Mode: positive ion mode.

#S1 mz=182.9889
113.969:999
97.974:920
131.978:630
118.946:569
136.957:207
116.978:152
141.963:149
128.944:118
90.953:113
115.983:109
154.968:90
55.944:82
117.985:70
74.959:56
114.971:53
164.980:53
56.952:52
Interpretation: Likely inorganic or metal-containing ion. A better scan would help confirm this. Retention time: 13 s.

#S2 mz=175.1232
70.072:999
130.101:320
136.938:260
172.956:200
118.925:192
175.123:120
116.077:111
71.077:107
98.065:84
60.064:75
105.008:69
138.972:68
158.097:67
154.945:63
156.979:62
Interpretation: Losses from the precursor: CH3NO to 130.101. Retention time: 20 s.

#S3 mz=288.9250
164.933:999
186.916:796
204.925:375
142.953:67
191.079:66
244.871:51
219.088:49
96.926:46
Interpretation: Likely inorganic or metal-containing ion. Retention time: 21 s.

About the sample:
Organism: Staphylococcus aureus
Instrument: maXis
Preparation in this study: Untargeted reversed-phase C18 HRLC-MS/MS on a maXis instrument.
Method: RP-C18 untargeted HRLC-MS/MS, maXis
Medium: CA-MHB
Title: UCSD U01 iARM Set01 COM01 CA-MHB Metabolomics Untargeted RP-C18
Keywords: UCSD U01
